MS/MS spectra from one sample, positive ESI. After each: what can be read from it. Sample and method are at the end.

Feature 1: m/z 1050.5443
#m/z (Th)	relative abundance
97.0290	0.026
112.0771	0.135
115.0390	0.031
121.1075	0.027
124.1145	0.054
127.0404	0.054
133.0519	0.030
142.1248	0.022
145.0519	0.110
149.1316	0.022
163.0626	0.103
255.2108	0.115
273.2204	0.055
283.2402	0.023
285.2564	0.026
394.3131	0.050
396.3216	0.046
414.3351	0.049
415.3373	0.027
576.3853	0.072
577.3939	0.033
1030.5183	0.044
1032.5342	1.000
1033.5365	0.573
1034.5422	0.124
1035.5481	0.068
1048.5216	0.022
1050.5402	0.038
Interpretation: Likely formula C50H83NO22 ([M+H]+, ion C50H84NO22+). It comes off at 3.0 min.

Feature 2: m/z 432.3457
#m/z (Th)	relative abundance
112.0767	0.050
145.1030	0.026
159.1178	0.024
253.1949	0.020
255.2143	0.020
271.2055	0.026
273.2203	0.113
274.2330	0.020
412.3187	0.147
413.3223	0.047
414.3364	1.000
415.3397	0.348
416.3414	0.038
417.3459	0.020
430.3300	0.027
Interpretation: Likely formula C27H45NO3 ([M+H]+, ion C27H46NO3+). Class: Steroids and steroid derivatives. This scan alone may not settle the call. (p = 0.92). It comes off at 3.0 min.
Chance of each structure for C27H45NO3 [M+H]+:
CC1CNC2(OC3CC4C5CCC6CC(O)CCC6(C)C5CCC4(C)C3C2C)C(O)C1 (0.16)
Peimine, CC1CCC2N(C1)CC1C3CC4C(CC(O)C5CC(O)CCC54C)C3CCC1C2(C)O (0.08)
CC1CNC2C(C)C3C(CC4C5CCC6CC(O)CCC6(C)C5CCC43C)OC2(O)C1 (0.08)
CC1CNC2(CC1O)OC1CC3C4CCC5CC(O)CCC5(C)C4CCC3(C)C1C2C (0.04)
something else (0.64)
Peak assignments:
414.3364: C27H44NO2+ (loss of H2O)
112.0767: C6H10NO+

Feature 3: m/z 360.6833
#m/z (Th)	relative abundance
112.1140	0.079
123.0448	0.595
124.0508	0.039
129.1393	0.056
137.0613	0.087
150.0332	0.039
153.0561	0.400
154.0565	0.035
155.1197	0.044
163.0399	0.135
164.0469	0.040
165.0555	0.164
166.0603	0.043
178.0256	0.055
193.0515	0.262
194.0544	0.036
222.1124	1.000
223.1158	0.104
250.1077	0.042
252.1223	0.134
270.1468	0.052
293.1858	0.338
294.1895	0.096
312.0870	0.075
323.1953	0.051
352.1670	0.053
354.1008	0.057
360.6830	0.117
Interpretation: Low-mass fragments fit 129.1393 C7H17N2+, 112.1140 C7H14N+. It comes off at 2.8 min.

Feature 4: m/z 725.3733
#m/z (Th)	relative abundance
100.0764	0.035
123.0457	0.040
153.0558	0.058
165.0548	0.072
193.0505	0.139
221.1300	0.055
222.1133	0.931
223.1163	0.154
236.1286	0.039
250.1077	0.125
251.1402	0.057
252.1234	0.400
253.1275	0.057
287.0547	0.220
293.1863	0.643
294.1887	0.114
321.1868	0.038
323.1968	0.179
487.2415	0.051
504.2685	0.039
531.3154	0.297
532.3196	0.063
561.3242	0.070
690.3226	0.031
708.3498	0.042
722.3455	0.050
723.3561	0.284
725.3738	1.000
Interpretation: Best ion formula, uncertain: C38H53N4O10+. (p = 0.55). It comes off at 2.9 min.
Peak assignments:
725.3738: precursor
708.3498: C38H50N3O10+ (loss of NH3)
487.2415: C21H35N4O9+
321.1868: C22H25O2+
293.1863: C16H25N2O3+
252.1234: C13H18NO4+
251.1402: C13H19N2O3+
250.1077: C13H16NO4+
236.1286: C13H18NO3+
222.1133: C12H16NO3+
221.1300: C12H17N2O2+
165.0548: C9H9O3+
153.0558: C8H9O3+
123.0457: C7H7O2+

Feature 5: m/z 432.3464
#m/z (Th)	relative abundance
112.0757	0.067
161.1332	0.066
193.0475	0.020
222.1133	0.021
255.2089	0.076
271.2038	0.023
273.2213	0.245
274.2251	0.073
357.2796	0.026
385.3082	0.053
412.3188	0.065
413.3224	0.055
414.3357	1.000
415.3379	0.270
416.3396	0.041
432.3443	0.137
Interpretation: Likely formula C27H45NO3 ([M+H]+, ion C27H46NO3+). Class: Steroids and steroid derivatives. This scan alone may not settle the call. (p = 0.92). It comes off at 3.1 min.
Chance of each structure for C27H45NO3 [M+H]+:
CC1CNC2(OC3CC4C5CCC6CC(O)CCC6(C)C5CCC4(C)C3C2C)C(O)C1 (0.16)
Peimine, CC1CCC2N(C1)CC1C3CC4C(CC(O)C5CC(O)CCC54C)C3CCC1C2(C)O (0.08)
CC1CNC2C(C)C3C(CC4C5CCC6CC(O)CCC6(C)C5CCC43C)OC2(O)C1 (0.08)
CC1CNC2(CC1O)OC1CC3C4CCC5CC(O)CCC5(C)C4CCC3(C)C1C2C (0.04)
something else (0.64)
Peak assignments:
414.3357: C27H44NO2+ (loss of H2O)
273.2213: C19H29O+
161.1332: C12H17+
112.0757: C6H10NO+

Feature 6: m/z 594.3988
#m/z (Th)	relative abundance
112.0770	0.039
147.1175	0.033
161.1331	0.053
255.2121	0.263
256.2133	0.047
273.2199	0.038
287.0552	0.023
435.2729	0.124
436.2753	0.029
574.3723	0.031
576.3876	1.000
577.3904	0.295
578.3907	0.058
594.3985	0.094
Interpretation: The ion is C33H56NO8+. It comes off at 3.0 min.

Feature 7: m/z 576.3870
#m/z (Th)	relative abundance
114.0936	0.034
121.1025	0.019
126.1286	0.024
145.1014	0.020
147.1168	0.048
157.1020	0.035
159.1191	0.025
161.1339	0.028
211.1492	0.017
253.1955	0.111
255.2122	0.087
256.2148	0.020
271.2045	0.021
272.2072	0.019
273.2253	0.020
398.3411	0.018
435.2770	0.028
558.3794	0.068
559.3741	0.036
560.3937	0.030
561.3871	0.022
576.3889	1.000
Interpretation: [M+H]+ of C33H53NO7; a weak lead is 3beta-{O-glucopyranosyloxy}-22alphaN-spirosol-5-ene, CC1CCC2(NC1)OC1CC3C4CC=C5CC(OC6OC(CO)C(O)C(O)C6O)CCC5(C)C4CCC3(C)C1C2C or something close to it. Class: Steroids and steroid derivatives. (p = 0.57). It comes off at 3.2 min.
Chance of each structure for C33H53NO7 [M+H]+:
3beta-{O-glucopyranosyloxy}-22alphaN-spirosol-5-ene, CC1CCC2(NC1)OC1CC3C4CC=C5CC(OC6OC(CO)C(O)C(O)C6O)CCC5(C)C4CCC3(C)C1C2C (0.57)
CC1CC(O)C2C(C)C3C(CC4C5CC=C6CC(OC7OC(CO)C(O)C(O)C7O)CCC6(C)C5CCC43C)N2C1 (0.04)
something else (0.39)
Peak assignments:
576.3889: precursor
558.3794: C33H52NO6+ (loss of H2O)
435.2770: C25H39O6+
255.2122: C19H27+
253.1955: C19H25+
211.1492: C16H19+
161.1339: C12H17+
157.1020: C12H13+
147.1168: C11H15+
145.1014: C11H13+
126.1286: C8H16N+
121.1025: C9H13+

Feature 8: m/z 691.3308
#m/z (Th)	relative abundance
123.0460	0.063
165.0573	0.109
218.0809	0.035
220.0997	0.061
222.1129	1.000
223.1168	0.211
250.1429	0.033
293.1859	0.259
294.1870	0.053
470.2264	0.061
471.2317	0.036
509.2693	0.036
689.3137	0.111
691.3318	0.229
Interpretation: Best ion formula, uncertain: C37H47N4O9+. (p = 0.70). It comes off at 2.9 min.
Chance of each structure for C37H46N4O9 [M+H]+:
O=C(C=Cc1ccc(O)c(O)c1)NCCCN(CCCCNCCCNC(=O)CCc1ccc(O)c(O)c1)C(=O)C=Cc1ccc(O)c(O)c1 (in silico) (0.15)
something else (0.85)
Peak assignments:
691.3318: precursor
222.1129: C12H16NO3+
220.0997: C12H14NO3+
123.0460: C7H7O2+

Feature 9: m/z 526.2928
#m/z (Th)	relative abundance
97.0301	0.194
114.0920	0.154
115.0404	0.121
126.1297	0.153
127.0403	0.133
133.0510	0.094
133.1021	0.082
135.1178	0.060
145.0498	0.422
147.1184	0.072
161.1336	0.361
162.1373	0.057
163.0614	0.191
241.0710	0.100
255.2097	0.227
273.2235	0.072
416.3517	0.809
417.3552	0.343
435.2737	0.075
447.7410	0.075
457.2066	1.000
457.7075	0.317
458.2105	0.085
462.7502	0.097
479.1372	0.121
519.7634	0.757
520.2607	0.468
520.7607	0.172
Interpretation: Low-mass fragments fit 161.1336 C12H17+, 147.1184 C11H15+, 135.1178 C10H15+, 133.1021 C10H13+, 126.1297 C8H16N+, 97.0301 C5H5O2+. It comes off at 3.2 min.

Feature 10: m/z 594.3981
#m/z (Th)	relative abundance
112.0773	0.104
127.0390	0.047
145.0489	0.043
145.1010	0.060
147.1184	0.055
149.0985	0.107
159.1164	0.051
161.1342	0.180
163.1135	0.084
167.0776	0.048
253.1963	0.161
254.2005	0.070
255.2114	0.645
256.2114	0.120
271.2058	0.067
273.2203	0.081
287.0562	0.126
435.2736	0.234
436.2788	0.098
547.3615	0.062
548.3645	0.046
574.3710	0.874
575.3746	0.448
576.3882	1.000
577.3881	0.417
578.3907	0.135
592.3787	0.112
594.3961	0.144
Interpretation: Best ion formula, uncertain: C33H56NO8+. Class: Steroids and steroid derivatives. (p = 0.85). It comes off at 2.9 min.
Peak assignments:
576.3882: C33H54NO7+ (loss of H2O)
548.3645: C31H50NO7+ (loss of C2H6O)
547.3615: C32H51O7+ (loss of CH5NO)
435.2736: C25H39O6+
287.0562: C15H11O6+
271.2058: C19H27O+
255.2114: C19H27+
253.1963: C19H25+
163.1135: C11H15O+
161.1342: C12H17+
159.1164: C12H15+
147.1184: C11H15+
145.1010: C11H13+
127.0390: C6H7O3+
112.0773: C6H10NO+

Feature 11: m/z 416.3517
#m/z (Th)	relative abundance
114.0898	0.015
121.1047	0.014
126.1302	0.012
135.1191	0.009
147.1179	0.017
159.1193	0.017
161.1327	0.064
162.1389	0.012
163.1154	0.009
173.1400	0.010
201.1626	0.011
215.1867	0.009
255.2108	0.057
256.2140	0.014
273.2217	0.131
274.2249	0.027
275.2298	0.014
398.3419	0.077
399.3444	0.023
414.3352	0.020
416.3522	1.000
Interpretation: [M+H]+ of C27H45NO2; a weak lead is Tomatidine, CC1CCC2(NC1)OC1CC3C4CCC5CC(O)CCC5(C)C4CCC3(C)C1C2C or something close to it. Class: Steroids and steroid derivatives. This scan alone may not settle the call. (p = 0.52). It comes off at 3.2 min.
Chance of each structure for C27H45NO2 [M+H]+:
Tomatidine, CC1CCC2(NC1)OC1CC3C4CCC5CC(O)CCC5(C)C4CCC3(C)C1C2C (0.30)
CC1=C(CCC(C)CN)OC2CC3C4CCC5CC(O)CCC5(C)C4CCC3(C)C12 (0.04)
something else (0.66)
Peak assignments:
416.3522: precursor
398.3419: C27H44NO+ (loss of H2O)
273.2217: C19H29O+
255.2108: C19H27+
161.1327: C12H17+
147.1179: C11H15+

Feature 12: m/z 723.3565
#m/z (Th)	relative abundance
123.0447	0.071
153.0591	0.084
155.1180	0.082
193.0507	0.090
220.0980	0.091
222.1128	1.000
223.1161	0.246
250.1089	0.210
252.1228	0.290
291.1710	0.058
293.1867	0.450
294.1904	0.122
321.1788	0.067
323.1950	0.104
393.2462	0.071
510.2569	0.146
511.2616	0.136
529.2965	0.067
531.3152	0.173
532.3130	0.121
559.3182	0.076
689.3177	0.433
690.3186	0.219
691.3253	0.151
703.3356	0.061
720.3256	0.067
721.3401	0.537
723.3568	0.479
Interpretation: Best ion formula, uncertain: C38H51N4O10+. (p = 0.52). It comes off at 2.6 min.
Peak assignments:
723.3568: precursor
689.3177: C37H45N4O9+ (loss of CH6O)
393.2462: C26H33O3+
323.1950: C12H27N4O6+
321.1788: C12H25N4O6+
293.1867: C16H25N2O3+
291.1710: C16H23N2O3+
250.1089: C13H16NO4+
222.1128: C12H16NO3+
220.0980: C12H14NO3+
155.1180: C8H15N2O+
123.0447: C7H7O2+

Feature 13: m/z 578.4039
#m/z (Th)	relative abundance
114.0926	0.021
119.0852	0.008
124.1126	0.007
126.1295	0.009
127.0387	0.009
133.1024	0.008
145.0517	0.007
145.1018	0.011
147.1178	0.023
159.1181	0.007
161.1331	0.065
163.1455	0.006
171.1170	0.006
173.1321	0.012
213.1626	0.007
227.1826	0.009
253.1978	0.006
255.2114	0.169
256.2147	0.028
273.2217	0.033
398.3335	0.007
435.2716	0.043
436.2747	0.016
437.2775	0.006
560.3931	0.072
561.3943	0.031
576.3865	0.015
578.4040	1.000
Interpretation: Likely CC1CCC2(NC1)OC1CC3C4CCC5CC(OC6OC(CO)C(O)C(O)C6O)CCC5(C)C4CCC3(C)C1C2C or a close isomer (C33H55NO7, [M+H]+). Class: Steroids and steroid derivatives. (p = 0.70). It comes off at 3.2 min.
Chance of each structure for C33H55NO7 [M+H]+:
CC1CCC2(NC1)OC1CC3C4CCC5CC(OC6OC(CO)C(O)C(O)C6O)CCC5(C)C4CCC3(C)C1C2C (0.70)
something else (0.30)
Peak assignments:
578.4040: precursor
560.3931: C33H54NO6+ (loss of H2O)
273.2217: C19H29O+
255.2114: C19H27+
227.1826: C17H23+
173.1321: C13H17+
161.1331: C12H17+
147.1178: C11H15+
145.1018: C11H13+
133.1024: C10H13+
127.0387: C6H7O3+
126.1295: C8H16N+
119.0852: C9H11+
114.0926: C6H12NO+

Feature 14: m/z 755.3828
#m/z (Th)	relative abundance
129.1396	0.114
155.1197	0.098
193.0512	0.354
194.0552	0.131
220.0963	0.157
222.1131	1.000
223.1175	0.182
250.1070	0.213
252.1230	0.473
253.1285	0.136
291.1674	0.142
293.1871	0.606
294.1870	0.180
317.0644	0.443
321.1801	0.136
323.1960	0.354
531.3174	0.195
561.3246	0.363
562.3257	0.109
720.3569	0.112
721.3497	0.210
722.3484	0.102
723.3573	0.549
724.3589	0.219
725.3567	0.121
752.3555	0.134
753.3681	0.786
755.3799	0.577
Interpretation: Mass differences fit CH4O to 723.3573. Low-mass fragments fit 155.1197 C8H15N2O+, 129.1396 C7H17N2+. It comes off at 2.9 min.

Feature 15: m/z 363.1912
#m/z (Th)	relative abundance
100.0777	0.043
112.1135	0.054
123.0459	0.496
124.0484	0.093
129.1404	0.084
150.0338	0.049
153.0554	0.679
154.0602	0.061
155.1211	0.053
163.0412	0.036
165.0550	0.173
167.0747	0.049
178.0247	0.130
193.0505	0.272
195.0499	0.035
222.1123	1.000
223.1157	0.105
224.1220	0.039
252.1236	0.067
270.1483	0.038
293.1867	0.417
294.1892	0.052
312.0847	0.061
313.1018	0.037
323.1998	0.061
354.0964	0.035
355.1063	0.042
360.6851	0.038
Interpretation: Low-mass fragments fit 129.1404 C7H17N2+, 123.0459 C7H7O2+, 112.1135 C7H14N+. Tentative formulas, best first: C19H27N2O5+ 0.23. It comes off at 2.9 min.

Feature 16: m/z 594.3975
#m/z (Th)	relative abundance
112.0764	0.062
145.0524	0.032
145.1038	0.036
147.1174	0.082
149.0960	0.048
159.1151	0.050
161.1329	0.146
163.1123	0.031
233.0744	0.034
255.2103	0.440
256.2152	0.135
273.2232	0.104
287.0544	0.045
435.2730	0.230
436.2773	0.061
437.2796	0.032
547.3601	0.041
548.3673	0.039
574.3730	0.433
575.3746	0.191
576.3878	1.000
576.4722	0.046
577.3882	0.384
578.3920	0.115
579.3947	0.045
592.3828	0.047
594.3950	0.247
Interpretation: The ion is C33H56NO8+. It comes off at 2.9 min.

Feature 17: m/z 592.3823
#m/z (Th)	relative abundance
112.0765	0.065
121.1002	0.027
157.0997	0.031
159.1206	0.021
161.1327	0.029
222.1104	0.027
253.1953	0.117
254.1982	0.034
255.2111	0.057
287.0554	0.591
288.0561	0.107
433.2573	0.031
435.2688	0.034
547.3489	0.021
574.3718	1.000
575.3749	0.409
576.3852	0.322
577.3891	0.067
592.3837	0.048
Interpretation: Best ion formula, uncertain: C33H54NO8+. This scan alone may not settle the call. It comes off at 2.9 min.

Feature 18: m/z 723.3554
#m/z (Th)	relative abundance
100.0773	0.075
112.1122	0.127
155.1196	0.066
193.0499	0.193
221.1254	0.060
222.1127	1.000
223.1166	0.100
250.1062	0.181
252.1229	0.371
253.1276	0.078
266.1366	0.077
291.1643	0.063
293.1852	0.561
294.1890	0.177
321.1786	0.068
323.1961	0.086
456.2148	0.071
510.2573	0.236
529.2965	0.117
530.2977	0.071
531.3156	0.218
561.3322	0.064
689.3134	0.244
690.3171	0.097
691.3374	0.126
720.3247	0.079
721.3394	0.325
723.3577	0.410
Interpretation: Mass differences fit CH4O to 691.3374. Low-mass fragments fit 155.1196 C8H15N2O+, 112.1122 C7H14N+, 100.0773 C5H10NO+. It comes off at 2.7 min.

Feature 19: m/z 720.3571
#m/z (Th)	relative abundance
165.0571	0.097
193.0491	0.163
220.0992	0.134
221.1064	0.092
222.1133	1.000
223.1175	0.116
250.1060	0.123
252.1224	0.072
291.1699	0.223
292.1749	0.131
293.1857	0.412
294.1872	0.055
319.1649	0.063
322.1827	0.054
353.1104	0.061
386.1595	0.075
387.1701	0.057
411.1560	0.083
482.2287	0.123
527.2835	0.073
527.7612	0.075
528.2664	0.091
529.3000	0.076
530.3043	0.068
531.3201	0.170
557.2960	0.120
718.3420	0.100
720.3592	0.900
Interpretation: Tentative formulas, best first: C37H54NO13+ 0.25. It comes off at 3.0 min.

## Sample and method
Species: Solanum lycopersicum
MS platform: maXis
Method: maXis QTOF, C18, positive mode
Material: petiole
Dataset: 3D Nightshade MaXis
